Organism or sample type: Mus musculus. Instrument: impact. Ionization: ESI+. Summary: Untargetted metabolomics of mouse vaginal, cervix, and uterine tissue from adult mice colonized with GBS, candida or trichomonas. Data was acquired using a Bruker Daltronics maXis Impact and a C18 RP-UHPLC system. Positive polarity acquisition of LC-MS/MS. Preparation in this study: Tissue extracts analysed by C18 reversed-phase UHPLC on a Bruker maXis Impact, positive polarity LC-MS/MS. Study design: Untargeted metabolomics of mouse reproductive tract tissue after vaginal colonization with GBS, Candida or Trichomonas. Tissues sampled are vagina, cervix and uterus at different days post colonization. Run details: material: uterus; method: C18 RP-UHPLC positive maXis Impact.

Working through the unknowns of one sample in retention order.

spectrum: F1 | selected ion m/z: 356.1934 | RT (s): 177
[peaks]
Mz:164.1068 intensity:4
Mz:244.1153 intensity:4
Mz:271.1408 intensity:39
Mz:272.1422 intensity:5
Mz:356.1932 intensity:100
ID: C18H27N3NaO3+; most likely C18H27N3O3 as [M+Na]+. No structure assigned. Another ion of the same compound would help confirm this.
Assigned peaks: m/z 164.1068 C10H14NO+ | m/z 271.1408 C14H20N2NaO2+ loss of C4H7NO | m/z 356.1932 precursor

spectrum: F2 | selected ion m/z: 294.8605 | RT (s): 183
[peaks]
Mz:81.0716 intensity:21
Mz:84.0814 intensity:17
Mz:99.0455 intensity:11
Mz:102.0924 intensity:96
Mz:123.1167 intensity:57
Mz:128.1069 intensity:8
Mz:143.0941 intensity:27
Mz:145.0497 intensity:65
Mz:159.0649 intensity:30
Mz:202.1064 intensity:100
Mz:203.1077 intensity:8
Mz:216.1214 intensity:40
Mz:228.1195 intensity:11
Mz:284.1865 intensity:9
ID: Small ions: 84.0814 C5H10N+. Commonly read as 84.0814 (lysine or pipecolate immonium), though other structures fit. Formula: undetermined. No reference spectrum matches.

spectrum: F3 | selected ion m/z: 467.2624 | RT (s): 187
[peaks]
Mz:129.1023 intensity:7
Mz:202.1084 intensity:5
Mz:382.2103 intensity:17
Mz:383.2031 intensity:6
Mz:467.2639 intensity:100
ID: C24H36N4NaO4+; most likely C24H36N4O4 as [M+Na]+. No structure assigned. A better scan would help confirm this.
Candidates for C24H36N4O4 [M+Na]+, with the chance of each: CC(C)NC(=O)N1CCC(CC(=O)O)C(CCN2CC3CC(C2)c2cccc(=O)n2C3)C1, p=10% | CCCNC(=O)N(C)CC1Oc2ncc(C3=CCCC3)cc2C(=O)N(C(C)CO)CC1C, p=4% | none of these, p=86%
Assigned peaks: m/z 129.1023 C6H13N2O+ | m/z 202.1084 C9H16NO4+ | m/z 382.2103 C20H29N3NaO3+ loss of C4H7NO | m/z 467.2639 precursor
